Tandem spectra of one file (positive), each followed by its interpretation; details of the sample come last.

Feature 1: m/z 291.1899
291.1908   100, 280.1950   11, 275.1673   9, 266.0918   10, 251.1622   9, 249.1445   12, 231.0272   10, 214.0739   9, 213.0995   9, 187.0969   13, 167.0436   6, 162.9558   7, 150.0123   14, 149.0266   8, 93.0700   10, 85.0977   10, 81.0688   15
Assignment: Tentative composition C16H28NaO3+. Another ion of the same compound would help confirm this. It comes off at 367 s.

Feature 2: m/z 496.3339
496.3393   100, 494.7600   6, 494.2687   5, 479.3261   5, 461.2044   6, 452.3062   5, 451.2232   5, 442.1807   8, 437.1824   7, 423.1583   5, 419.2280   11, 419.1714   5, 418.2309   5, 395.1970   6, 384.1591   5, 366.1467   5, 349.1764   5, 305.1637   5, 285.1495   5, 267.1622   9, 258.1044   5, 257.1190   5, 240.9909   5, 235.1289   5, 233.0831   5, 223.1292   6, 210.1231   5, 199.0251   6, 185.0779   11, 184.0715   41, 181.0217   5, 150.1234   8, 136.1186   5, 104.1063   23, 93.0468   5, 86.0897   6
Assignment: The ion is C24H51NO7P+. A better scan would help confirm this. It comes off at 352 s.

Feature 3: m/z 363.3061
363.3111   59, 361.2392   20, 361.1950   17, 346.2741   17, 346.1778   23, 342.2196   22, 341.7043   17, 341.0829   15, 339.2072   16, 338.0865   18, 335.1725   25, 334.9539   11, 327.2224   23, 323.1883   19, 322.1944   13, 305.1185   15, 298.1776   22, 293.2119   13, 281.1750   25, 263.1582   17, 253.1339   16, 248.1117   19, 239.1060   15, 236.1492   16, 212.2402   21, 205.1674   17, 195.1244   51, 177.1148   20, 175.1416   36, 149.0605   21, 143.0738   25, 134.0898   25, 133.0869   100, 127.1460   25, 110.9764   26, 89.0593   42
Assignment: Tentative composition C20H43O5+. A better scan would help confirm this. Much of the strong signal is not assigned to this ion. It comes off at 353 s.

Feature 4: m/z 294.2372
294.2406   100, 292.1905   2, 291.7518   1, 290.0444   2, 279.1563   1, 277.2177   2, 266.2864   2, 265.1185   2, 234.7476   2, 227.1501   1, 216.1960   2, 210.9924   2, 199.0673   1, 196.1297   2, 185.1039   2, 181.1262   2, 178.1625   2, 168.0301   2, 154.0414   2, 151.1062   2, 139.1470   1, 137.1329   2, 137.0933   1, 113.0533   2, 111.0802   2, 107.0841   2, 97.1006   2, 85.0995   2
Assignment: Tentative composition C16H33NNaO2+. Another ion of the same compound would help confirm this. It comes off at 368 s.

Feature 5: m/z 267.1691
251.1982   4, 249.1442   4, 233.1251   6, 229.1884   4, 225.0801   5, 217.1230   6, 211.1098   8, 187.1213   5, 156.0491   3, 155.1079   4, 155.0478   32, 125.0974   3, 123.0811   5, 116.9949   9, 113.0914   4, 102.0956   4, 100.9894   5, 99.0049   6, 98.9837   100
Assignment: C12H28O4P+; most likely C12H27O4P as [M+H]+. No structure assigned. A better scan would help confirm this. It comes off at 351 s.
Annotated peaks: 211.1098 = C8H20O4P+ loss of C4H8; 155.0478 = C4H12O4P+; 123.0811 = C8H11O+; 98.9837 = H4O4P+
Chance of each structure for C12H27O4P [M+H]+: Tributyl phosphate, CCCCOP(=O)(OCCCC)OCCCC (0.40); Triisobutyl phosphate, CC(C)COP(=O)(OCC(C)C)OCC(C)C (0.04); none of these (0.56)

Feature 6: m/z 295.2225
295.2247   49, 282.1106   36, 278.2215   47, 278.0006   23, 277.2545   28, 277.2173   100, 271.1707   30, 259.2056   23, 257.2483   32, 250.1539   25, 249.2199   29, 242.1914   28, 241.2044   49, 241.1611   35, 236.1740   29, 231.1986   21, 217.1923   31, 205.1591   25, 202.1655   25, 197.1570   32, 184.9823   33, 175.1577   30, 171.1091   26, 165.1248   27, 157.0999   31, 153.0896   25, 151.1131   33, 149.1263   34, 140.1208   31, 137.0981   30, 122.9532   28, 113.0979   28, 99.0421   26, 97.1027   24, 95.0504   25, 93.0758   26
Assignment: Tentative composition C18H31O3+. A better scan would help confirm this. Much of the strong signal is not assigned to this ion. It comes off at 379 s.

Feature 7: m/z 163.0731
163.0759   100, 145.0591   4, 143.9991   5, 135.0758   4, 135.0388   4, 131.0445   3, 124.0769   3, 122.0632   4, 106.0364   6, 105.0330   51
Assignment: Tentative composition C10H11O2+. A better scan would help confirm this. It comes off at 372 s.
Annotated peaks: 163.0759 = C10H11O2+ (precursor); 105.0330 = C7H5O+ loss of C3H6O
Chance of each structure for C10H10O2 [M+H]+: Benzoylacetone, CC(=O)CC(=O)c1ccccc1 (0.28); Allyl benzoate, C=CCOC(=O)c1ccccc1 (0.08); 5-ethoxy-2-benzofuran, CCOc1ccc2cocc2c1 (0.06); none of these (0.58)

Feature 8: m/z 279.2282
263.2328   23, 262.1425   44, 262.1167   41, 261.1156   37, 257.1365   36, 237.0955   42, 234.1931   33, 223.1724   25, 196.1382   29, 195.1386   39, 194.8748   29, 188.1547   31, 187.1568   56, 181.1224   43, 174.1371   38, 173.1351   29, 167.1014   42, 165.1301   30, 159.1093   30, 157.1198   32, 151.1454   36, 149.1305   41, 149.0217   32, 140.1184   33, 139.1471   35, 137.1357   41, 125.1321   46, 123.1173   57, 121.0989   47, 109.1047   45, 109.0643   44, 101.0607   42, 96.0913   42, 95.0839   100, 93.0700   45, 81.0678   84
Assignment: The ion is C18H31O2+. A better scan would help confirm this. It comes off at 361 s.

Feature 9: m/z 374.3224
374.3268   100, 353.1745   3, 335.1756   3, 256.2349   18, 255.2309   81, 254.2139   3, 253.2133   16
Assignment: [M]+ of C21H44NO4; a weak lead is bis(2-hydroxyethyl)-methyl-(2-tetradecanoyloxyethyl)azanium, CCCCCCCCCCCCCC(=O)OCC[N+](C)(CCO)CCO or something close to it. A better scan would help confirm this. It comes off at 338 s.
Annotated peaks: 374.3268 = C21H44NO4+ (precursor); 255.2309 = C16H31O2+
Chance of each structure for C21H44NO4 [M]+: bis(2-hydroxyethyl)-methyl-(2-tetradecanoyloxyethyl)azanium, CCCCCCCCCCCCCC(=O)OCC[N+](C)(CCO)CCO (0.51); none of these (0.49)

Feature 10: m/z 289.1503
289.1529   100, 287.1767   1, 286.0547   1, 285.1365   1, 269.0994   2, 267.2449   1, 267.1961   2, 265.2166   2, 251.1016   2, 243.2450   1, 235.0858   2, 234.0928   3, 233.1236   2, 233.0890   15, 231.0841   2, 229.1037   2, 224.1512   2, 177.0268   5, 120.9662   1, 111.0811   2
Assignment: [M+Na]+ of C12H27O4P; a weak lead is Triisobutyl phosphate, CC(C)COP(=O)(OCC(C)C)OCC(C)C or something close to it. A better scan would help confirm this. It comes off at 349 s.
Annotated peaks: 289.1529 = C12H27NaO4P+ (precursor); 233.0890 = C8H19NaO4P+ loss of C4H8; 177.0268 = C4H11NaO4P+; 111.0811 = C7H11O+
Chance of each structure for C12H27O4P [M+Na]+: Triisobutyl phosphate, CC(C)COP(=O)(OCC(C)C)OCC(C)C (0.31); butan-2-yl bis(2-methylpropyl) phosphate, CCC(C)OP(=O)(OCC(C)C)OCC(C)C (0.05); none of these (0.64)

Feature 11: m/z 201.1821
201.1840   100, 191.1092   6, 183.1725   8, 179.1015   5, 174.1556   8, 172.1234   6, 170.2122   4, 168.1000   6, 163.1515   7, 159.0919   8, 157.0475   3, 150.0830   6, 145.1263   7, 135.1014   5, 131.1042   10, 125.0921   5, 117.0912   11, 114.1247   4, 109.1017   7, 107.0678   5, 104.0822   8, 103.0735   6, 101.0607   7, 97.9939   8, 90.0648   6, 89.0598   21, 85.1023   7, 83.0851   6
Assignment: Tentative composition C12H25O2+. A better scan would help confirm this. It comes off at 383 s.

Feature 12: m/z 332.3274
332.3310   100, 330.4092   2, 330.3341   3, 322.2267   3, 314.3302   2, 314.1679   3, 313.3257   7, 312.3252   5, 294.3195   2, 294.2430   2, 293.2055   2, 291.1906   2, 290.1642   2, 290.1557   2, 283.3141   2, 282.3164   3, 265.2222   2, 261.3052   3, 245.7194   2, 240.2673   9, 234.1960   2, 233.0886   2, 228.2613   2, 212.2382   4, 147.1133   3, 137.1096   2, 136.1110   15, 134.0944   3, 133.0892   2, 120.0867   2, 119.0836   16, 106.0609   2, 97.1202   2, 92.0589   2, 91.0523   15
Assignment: Tentative composition C23H42N+. A better scan would help confirm this. It comes off at 368 s.
Annotated peaks: 332.3310 = C23H42N+ (precursor); 282.3164 = C19H40N+ loss of C4H2; 240.2673 = C16H34N+ loss of C7H8; 212.2382 = C14H30N+; 136.1110 = C9H14N+; 134.0944 = C9H12N+; 119.0836 = C9H11+; 91.0523 = C7H7+

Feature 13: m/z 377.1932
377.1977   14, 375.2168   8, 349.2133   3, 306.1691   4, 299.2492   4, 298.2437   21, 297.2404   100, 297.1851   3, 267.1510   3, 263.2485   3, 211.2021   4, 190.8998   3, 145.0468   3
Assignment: C16H34NaO6S+; most likely C16H34O6S as [M+Na]+. No structure assigned. A better scan would help confirm this. It comes off at 345 s.
Annotated peaks: 377.1977 = C16H34NaO6S+ (precursor); 297.2404 = C16H34NaO3+ loss of SO3
Chance of each structure for C16H34O6S [M+Na]+: 2-(2-dodecoxyethoxy)ethyl hydrogen sulfate, CCCCCCCCCCCCOCCOCCOS(=O)(=O)O (0.28); none of these (0.72)

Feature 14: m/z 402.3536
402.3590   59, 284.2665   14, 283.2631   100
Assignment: Likely 2-hexadecanoyloxyethyl-bis(2-hydroxyethyl)-methylazanium, CCCCCCCCCCCCCCCC(=O)OCC[N+](C)(CCO)CCO or a close isomer (C23H48NO4, [M]+). It comes off at 365 s.
Annotated peaks: 402.3590 = C23H48NO4+ (precursor); 283.2631 = C18H35O2+
Chance of each structure: 2-hexadecanoyloxyethyl-bis(2-hydroxyethyl)-methylazanium, CCCCCCCCCCCCCCCC(=O)OCC[N+](C)(CCO)CCO as [M]+ (0.70); 2-[2-[2-(methylamino)ethoxy]ethoxy]ethyl hexadecanoate, CCCCCCCCCCCCCCCC(=O)OCCOCCOCCNC as [M+H]+ (0.03); none of these (0.27)

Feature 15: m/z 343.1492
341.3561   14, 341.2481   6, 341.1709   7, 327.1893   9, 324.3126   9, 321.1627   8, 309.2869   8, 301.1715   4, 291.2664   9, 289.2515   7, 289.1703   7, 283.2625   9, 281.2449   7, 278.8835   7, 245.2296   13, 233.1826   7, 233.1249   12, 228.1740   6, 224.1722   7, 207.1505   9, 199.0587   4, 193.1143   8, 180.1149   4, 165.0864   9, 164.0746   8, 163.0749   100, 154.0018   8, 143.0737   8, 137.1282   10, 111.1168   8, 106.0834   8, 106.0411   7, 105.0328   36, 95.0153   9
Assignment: [M+H]+ of C20H22O5; best candidate, uncertain: Di(propylene glycol) dibenzoate, CC(COCC(C)OC(=O)c1ccccc1)OC(=O)c1ccccc1. A better scan would help confirm this. It comes off at 364 s.
Annotated peaks: 163.0749 = C10H11O2+; 111.1168 = C8H15+; 105.0328 = C7H5O+
Chance of each structure for C20H22O5 [M+H]+: Di(propylene glycol) dibenzoate, CC(COCC(C)OC(=O)c1ccccc1)OC(=O)c1ccccc1 (0.54); 2-(2-benzoyloxypropoxy)propyl benzoate, CC(COC(=O)c1ccccc1)OCC(C)OC(=O)c1ccccc1 (0.09); 3-(3-benzoyloxypropoxy)propyl benzoate, O=C(OCCCOCCCOC(=O)c1ccccc1)c1ccccc1 (0.08); 2-(1-benzoyloxypropan-2-yloxy)propyl benzoate, CC(COC(=O)c1ccccc1)OC(C)COC(=O)c1ccccc1 (0.07); none of these (0.22)

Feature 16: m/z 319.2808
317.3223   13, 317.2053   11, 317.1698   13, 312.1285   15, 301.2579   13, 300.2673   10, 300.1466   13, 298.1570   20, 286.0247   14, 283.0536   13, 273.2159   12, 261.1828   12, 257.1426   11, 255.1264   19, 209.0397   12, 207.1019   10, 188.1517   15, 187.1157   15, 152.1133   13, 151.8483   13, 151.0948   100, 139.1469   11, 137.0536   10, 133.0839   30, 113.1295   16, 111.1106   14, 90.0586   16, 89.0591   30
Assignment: Tentative composition C18H39O4+. A better scan would help confirm this. Much of the strong signal is not assigned to this ion. It comes off at 350 s.

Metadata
Organism: Homo sapiens
Instrument: maXis
Study design: Molecular traces left on hands and phones were sampled from volunteers, repeated 4 months after a first collection. The study asks how stable personal skin and lifestyle chemistry is on hands and phones over time.
Extract: ethanol-water (1:1)
Method: maXis Impact, ESI positive
Material: hand skin swab
Time: 4 months after first collection (Time2)
Study: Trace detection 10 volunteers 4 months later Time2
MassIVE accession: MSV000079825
